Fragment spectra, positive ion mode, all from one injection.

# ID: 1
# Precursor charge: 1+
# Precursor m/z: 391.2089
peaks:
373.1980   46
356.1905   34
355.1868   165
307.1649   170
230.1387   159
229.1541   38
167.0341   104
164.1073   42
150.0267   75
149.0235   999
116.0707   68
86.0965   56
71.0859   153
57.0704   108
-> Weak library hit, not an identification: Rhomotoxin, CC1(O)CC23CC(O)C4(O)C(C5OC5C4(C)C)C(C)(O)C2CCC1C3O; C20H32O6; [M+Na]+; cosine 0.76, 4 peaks. Precursor loses 2 H2O to 355.1868. Fragments with one fitting formula: 116.0707 C5H10NO2+, 86.0965 C5H12N+, 71.0859 C5H11+, 57.0704 C4H9+. It comes off at 1.2 min.

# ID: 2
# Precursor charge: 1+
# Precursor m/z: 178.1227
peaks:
178.1228   999 (C11H16NO+ precursor)
153.9560   13
149.0124   13
146.9614   34
135.9453   19
128.9508   44
120.0525   40
119.0492   416 (C8H7O+ (*CC(=O)c1ccccc1))
91.0543   96 (C7H7+ loss of C4H9NO)
73.0287   33
59.0734   15
58.0656   188 (C3H8N+ dimethyliminium)
55.9349   13
-> [M]+ of C11H16NO, probably trimethyl(phenacyl)azanium, C[N+](C)(C)CC(=O)c1ccccc1. Estimated probability 0.76. It comes off at 1.2 min.
Structure candidates for C11H16NO [M]+, most likely first: 76% trimethyl(phenacyl)azanium, C[N+](C)(C)CC(=O)c1ccccc1; 24% something else

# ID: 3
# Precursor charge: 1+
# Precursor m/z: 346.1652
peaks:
346.1654   999 (C19H24NO5+ precursor)
309.1810   9
286.1412   57
285.1357   198 (C17H19NO3+•)
284.1289   12 (C17H18NO3+ loss of C2H6O2)
254.9682   7
246.1123   119 (C14H16NO3+)
239.0577   7
228.1343   10
205.9806   27
196.0949   15
186.0912   61 (C12H12NO+)
185.0835   36 (C12H11NO+•)
168.0819   9
149.0609   8
139.0842   96
138.0551   8 (C7H8NO2+)
136.0758   15 (C8H10NO+)
132.1013   8
129.1020   14
116.0707   8
101.0599   63 (C5H9O2+)
86.0965   62 (C5H12N+)
84.0809   39 (C5H10N+)
83.0492   12 (C5H7O+)
72.0812   115 (C4H10N+)
70.0655   30 (C4H8N+)
55.0547   39 (C4H7+)
-> Ion formula probably C19H24NO5+. Estimated probability 0.62. It comes off at 1.2 min.

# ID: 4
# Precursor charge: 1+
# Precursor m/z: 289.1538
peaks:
289.1538   855 (C14H22N2NaO3+ precursor)
261.0533   72
243.0762   86
242.0114   65
229.1329   83 (C14H17N2O+ loss of H5NaO2)
196.1082   69
189.1232   107 (C8H17N2O3+)
173.1279   37
171.1130   38
165.0547   32
162.0548   36
159.0772   118
143.1181   240 (C7H15N2O+)
132.1021   124 (C6H14NO2+)
131.0816   130 (C5H11N2O2+)
130.0860   34
129.1019   76 (C6H13N2O+)
126.0548   88 (C6H8NO2+)
106.0730   74
105.0700   999 (C8H9+)
86.0965   236 (C5H12N+)
84.0809   139 (C5H10N+)
74.0605   217 (C3H8NO+)
72.0811   207 (C4H10N+)
70.0654   95 (C4H8N+)
-> Ion formula probably C14H22N2NaO3+. This ion alone may not settle the call. Estimated probability 0.59. It comes off at 1.2 min.

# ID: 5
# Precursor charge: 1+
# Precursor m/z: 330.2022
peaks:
330.2026   341 (C15H28N3O5+ precursor)
218.1229   49
217.1185   879 (C9H17N2O4+)
215.1396   148 (C10H19N2O3+)
211.1443   101 (C11H19N2O2+)
187.1441   150 (C9H19N2O2+)
186.1238   106 (C8H16N3O2+)
183.1496   159 (C10H19N2O+)
142.1225   54 (C8H16NO+)
130.0864   110 (C6H12NO2+)
129.1022   132 (C6H13N2O+)
116.0707   623 (C5H10NO2+)
110.0713   45 (C5H8N3+)
98.9843   46
86.0966   642 (C5H12N+)
84.0810   238 (C5H10N+)
84.0444   54 (C4H6NO+)
74.0603   55 (C3H8NO+)
72.0813   189 (C4H10N+)
70.0655   999 (C4H8N+)
-> Tentatively Ile-Pro-Thr, CCC(C)C(N)C(=O)N1CCCC1C(=O)NC(C(=O)O)C(C)O or a related isomer (C15H27N3O5, [M+H]+). Likely class: Carboxylic acids and derivatives. Estimated probability 0.58. It comes off at 1.2 min.
Structure candidates for C15H27N3O5 [M+H]+, most likely first: 58% Ile-Pro-Thr, CCC(C)C(N)C(=O)N1CCCC1C(=O)NC(C(=O)O)C(C)O; 12% Leu-Pro-Thr, CC(C)CC(N)C(=O)N1CCCC1C(=O)NC(C(=O)O)C(C)O; 30% something else

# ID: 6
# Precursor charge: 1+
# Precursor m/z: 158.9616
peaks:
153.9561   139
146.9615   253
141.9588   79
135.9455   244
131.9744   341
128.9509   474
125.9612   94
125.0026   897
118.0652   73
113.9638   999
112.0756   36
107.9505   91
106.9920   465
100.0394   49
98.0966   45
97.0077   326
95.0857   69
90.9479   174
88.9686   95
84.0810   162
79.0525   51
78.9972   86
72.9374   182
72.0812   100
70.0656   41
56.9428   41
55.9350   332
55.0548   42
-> Likely inorganic or metal-containing ion. Estimated probability 0.80. It comes off at 1.4 min.

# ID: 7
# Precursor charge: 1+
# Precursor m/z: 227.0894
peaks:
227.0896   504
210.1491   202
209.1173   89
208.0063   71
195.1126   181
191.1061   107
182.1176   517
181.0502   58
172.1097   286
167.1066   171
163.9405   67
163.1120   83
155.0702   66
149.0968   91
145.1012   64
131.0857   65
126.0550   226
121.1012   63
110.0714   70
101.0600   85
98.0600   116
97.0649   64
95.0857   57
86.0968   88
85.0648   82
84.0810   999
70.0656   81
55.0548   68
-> Fragments with one fitting formula: 110.0714 C5H8N3+, 101.0600 C5H9O2+, 97.0649 C6H9O+, 95.0857 C7H11+, 84.0810 C5H10N+, 70.0656 C4H8N+, 55.0548 C4H7+. Commonly read as 84.0810 (lysine or pipecolate immonium), though other structures fit. It comes off at 1.9 min.

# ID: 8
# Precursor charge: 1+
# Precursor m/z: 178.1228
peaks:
178.1227   999 (C11H16NO+ precursor)
146.9612   19
135.9455   14
128.9509   32
120.0527   40
119.0492   432 (C8H7O+ (*CC(=O)c1ccccc1))
91.0543   102 (C7H7+ loss of C4H9NO)
73.0287   23
59.0735   16
58.0657   194 (C3H8N+ dimethyliminium)
-> [M]+ of C11H16NO, probably trimethyl(phenacyl)azanium, C[N+](C)(C)CC(=O)c1ccccc1. This scan alone may not settle the call. Estimated probability 0.72. It comes off at 1.6 min.
Structure candidates for C11H16NO [M]+, most likely first: 72% trimethyl(phenacyl)azanium, C[N+](C)(C)CC(=O)c1ccccc1; 28% something else

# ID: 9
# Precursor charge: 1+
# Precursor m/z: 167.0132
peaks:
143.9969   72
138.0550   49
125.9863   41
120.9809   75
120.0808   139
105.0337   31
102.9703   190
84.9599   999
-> Reads as calcium adduct ion (CaC5H7N2O2+). Estimated probability 0.86. It comes off at 1.5 min.

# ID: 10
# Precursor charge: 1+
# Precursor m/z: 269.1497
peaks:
269.1497   999 (C13H21N2O4+ precursor)
252.0865   16
251.1391   103 (C13H19N2O3+ loss of H2O)
228.0087   70
224.1768   28
211.1445   17 (C11H19N2O2+ loss of C2H2O2)
209.1290   10 (C11H17N2O2+ loss of C2H4O2)
207.1132   15 (C11H15N2O2+ loss of C2H6O2)
192.0655   40 (C10H10NO3+ loss of C3H11NO)
181.0974   13 (C9H13N2O2+ loss of C4H8O2)
178.0494   9
164.0702   11 (C9H10NO2+)
160.0398   11
136.0757   9 (C8H10NO+)
136.0620   41
116.0707   27 (C5H10NO2+)
113.9639   13
107.0489   9 (C7H7O+)
103.0396   9 (C4H7O3+)
95.0856   11 (C7H11+)
95.0607   10 (C5H7N2+)
93.0702   12 (C7H9+)
89.0597   10 (C4H9O2+)
87.0439   10 (C4H7O2+)
86.0966   14 (C5H12N+)
84.0810   39 (C5H10N+)
72.9373   9
70.0655   34 (C4H8N+)
-> Ion formula probably C13H21N2O4+. Estimated probability 0.53. It comes off at 1.2 min.

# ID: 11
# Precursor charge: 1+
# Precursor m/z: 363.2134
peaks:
363.2113   35 (C16H31N2O7+ precursor)
345.2025   103 (C16H29N2O6+ loss of H2O)
327.1909   126 (C16H27N2O5+ loss of 2 H2O)
326.1783   50
310.1837   175
309.1804   999 (C16H25N2O4+ loss of 3 H2O)
308.1683   56
281.1847   42 (C15H25N2O3+ loss of CH6O4)
263.1750   117 (C15H23N2O2+)
241.1556   54 (C12H21N2O3+)
231.1708   78 (C11H23N2O3+)
231.0972   45 (C9H15N2O5+)
210.1127   36
203.1034   49 (C8H15N2O4+)
201.1318   92
200.1283   220 (C10H18NO3+)
186.1126   249 (C9H16NO3+)
182.1175   37
168.1021   58 (C9H14NO2+)
166.1230   80 (C10H16NO+)
164.1072   170 (C10H14NO+)
152.1071   101 (C9H14NO+)
150.0915   305 (C9H12NO+)
86.0966   170 (C5H12N+)
84.0810   70 (C5H10N+)
81.0337   39
72.0811   138 (C4H10N+)
70.0655   40 (C4H8N+)
-> Likely formula C16H30N2O7 ([M+H]+, ion C16H31N2O7+). Estimated probability 0.74. It comes off at 1.4 min.

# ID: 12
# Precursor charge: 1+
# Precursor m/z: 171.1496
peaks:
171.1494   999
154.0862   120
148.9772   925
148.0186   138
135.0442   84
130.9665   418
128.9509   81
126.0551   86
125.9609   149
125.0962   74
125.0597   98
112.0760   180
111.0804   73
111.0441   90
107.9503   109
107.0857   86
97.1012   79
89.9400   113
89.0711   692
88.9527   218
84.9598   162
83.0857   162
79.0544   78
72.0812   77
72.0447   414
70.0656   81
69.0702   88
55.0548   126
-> Composition C9H19N2O+; not identified further. Possibly formed in the source. It comes off at 1.1 min.

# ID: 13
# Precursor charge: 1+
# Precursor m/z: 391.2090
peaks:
391.2082   76 (C17H31N2O8+ precursor)
374.2025   33
373.1974   142 (C17H29N2O7+ loss of H2O)
356.1896   119
355.1867   590 (C17H27N2O6+ loss of 2 H2O)
337.1748   43 (C17H25N2O5+ loss of 3 H2O)
308.1678   118
307.1649   562 (C16H23N2O4+ loss of CH8O4)
242.1023   59 (C11H16NO5+)
231.1423   66
230.1389   529 (C11H20NO4+)
229.1549   136 (C11H21N2O3+)
212.1280   110 (C11H18NO3+)
194.1181   35
194.0813   43 (C10H12NO3+)
167.0340   120 (C8H7O4+)
164.1073   165 (C10H14NO+)
150.0268   80
149.0236   999 (C8H5O3+)
140.0687   36
116.0708   240 (C5H10NO2+)
86.0966   164 (C5H12N+)
84.0809   62 (C5H10N+)
84.0447   34
72.0810   37
71.0859   156 (C5H11+)
70.0655   82 (C4H8N+)
57.0704   112 (C4H9+)
-> Likely formula C17H30N2O8 ([M+H]+, ion C17H31N2O8+). Likely class: Carboxylic acids and derivatives. This scan alone may not settle the call. Estimated probability 0.85. It comes off at 1.6 min.
Structure candidates for C17H30N2O8 [M+H]+, most likely first: 12% CC(C)CC(NCC(=O)C(O)C(O)C(O)CO)C(=O)N1CCCC1C(=O)O (in silico); 88% something else

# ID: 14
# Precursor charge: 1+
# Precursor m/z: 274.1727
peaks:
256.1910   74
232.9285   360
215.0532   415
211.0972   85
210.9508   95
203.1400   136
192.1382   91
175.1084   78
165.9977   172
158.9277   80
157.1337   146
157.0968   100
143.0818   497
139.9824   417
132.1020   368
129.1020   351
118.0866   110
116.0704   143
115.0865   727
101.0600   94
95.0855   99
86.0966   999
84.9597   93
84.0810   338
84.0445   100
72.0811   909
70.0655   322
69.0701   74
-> Fragments with one fitting formula: 132.1020 C6H14NO2+, 118.0866 C5H12NO2+, 86.0966 C5H12N+, 72.0811 C4H10N+, 70.0655 C4H8N+, 69.0701 C5H9+. Commonly read as 86.0966 (leucine or isoleucine immonium), 70.0655 (proline immonium), though other structures fit. It comes off at 1.2 min.

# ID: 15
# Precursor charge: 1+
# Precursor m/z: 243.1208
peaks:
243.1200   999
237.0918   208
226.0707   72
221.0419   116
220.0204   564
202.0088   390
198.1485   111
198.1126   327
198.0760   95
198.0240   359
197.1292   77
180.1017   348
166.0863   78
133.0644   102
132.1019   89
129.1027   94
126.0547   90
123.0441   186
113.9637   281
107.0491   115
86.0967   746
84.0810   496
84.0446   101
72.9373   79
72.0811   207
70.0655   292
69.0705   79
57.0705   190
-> Fragments with one fitting formula: 86.0967 C5H12N+, 84.0810 C5H10N+, 84.0446 C4H6NO+, 72.0811 C4H10N+, 70.0655 C4H8N+, 69.0705 C5H9+, 57.0705 C4H9+. Commonly read as 86.0967 (leucine or isoleucine immonium), 84.0810 (lysine or pipecolate immonium), 70.0655 (proline immonium), though other structures fit. It comes off at 1.2 min.

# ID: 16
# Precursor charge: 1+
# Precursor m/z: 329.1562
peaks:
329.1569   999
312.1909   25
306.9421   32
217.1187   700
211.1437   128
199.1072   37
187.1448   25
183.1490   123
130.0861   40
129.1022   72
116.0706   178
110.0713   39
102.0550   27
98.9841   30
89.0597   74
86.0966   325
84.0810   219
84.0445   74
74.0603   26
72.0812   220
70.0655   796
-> Fragments with one fitting formula: 116.0706 C5H10NO2+, 89.0597 C4H9O2+, 86.0966 C5H12N+, 84.0810 C5H10N+, 84.0445 C4H6NO+, 72.0812 C4H10N+, 70.0655 C4H8N+. Commonly read as 86.0966 (leucine or isoleucine immonium), 84.0810 (lysine or pipecolate immonium), 70.0655 (proline immonium), though other structures fit. It comes off at 1.3 min.

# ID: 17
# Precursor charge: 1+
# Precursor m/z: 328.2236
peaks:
328.2231   122 (C16H30N3O4+ precursor)
299.0905   40
268.1516   36
230.1585   34
229.1549   284 (C11H21N2O3+ loss of C5H9NO)
216.1428   80
215.1394   818 (C10H19N2O3+)
213.1600   104 (C11H21N2O2+)
211.1445   118 (C11H19N2O2+)
210.1126   110 (C11H16NO3+)
197.1282   62 (C10H17N2O2+)
185.1649   227 (C10H21N2O+)
183.1493   148 (C10H19N2O+)
169.1336   57 (C9H17N2O+)
164.0934   534
137.0234   172 (C7H5O3+)
133.0860   97
129.1024   35
123.0441   257 (C7H7O2+)
116.0707   530 (C5H10NO2+)
110.0713   67 (C5H8N3+)
89.0599   176
86.0966   526 (C5H12N+)
84.0809   163 (C5H10N+)
84.0446   47 (C4H6NO+)
72.0811   283 (C4H10N+)
71.0688   41
70.0655   999 (C4H8N+)
-> Tentatively CCC(C)C(NC(=O)C1CCCN1C(=O)C(N)C(C)C)C(=O)O or a related isomer (C16H29N3O4, [M+H]+). Estimated probability 0.52. It comes off at 1.9 min.
Structure candidates for C16H29N3O4 [M+H]+, most likely first: 28% Ile-Pro-Val, CCC(C)C(N)C(=O)N1CCCC1C(=O)NC(C(=O)O)C(C)C; 10% Leu-Pro-Val, CC(C)CC(N)C(=O)N1CCCC1C(=O)NC(C(=O)O)C(C)C; 3% CCC(C)C(NC(=O)C1CCCN1C(=O)C(N)C(C)C)C(=O)O; 59% something else

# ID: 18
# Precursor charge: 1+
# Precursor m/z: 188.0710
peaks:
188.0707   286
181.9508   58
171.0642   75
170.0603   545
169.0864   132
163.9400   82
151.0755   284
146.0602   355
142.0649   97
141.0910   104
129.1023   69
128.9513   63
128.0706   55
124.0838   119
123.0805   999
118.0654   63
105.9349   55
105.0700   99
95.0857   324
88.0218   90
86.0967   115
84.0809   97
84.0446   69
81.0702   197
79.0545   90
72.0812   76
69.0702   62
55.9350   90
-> Composition C11H10NO2+; not identified further. Possibly formed in the source. Some main peaks are unassigned, so the spectrum may be mixed. It comes off at 1.6 min.

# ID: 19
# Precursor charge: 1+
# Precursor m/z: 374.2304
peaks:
261.1447   70 (C11H21N2O5+)
227.1758   131 (C12H23N2O2+)
200.1841   55
199.1806   426 (C11H23N2O+)
175.0343   41 (C5H7N2O5+)
148.0608   56 (C5H10NO4+)
129.1025   35
116.0707   51 (C5H10NO2+)
87.1000   46
86.0966   999 (C5H12N+)
84.0811   58 (C5H10N+)
72.0812   83 (C4H10N+)
70.0654   74 (C4H8N+)
-> Tentatively Ile-Ile-Glu, CCC(C)C(N)C(=O)NC(C(=O)NC(CCC(=O)O)C(=O)O)C(C)CC or a related isomer (C17H31N3O6, [M+H]+). Estimated probability 0.51. It comes off at 1.4 min.
Structure candidates for C17H31N3O6 [M+H]+, most likely first: 16% Ile-Ile-Glu, CCC(C)C(N)C(=O)NC(C(=O)NC(CCC(=O)O)C(=O)O)C(C)CC; 10% Leu-Leu-Glu, CC(C)CC(N)C(=O)NC(CC(C)C)C(=O)NC(CCC(=O)O)C(=O)O; 7% Ile-Leu-Glu, CCC(C)C(N)C(=O)NC(CC(C)C)C(=O)NC(CCC(=O)O)C(=O)O; 5% Leu-Ile-Glu, CCC(C)C(NC(=O)C(N)CC(C)C)C(=O)NC(CCC(=O)O)C(=O)O; 62% something else

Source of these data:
Organism or sample type: Mus musculus
Acquired on: Q Exactive
Strain: C57BL/6N
Material: feces
Method: C18 UHPLC, Q Exactive, positive mode
Title: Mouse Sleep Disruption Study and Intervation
Keywords: Sleep Disruption
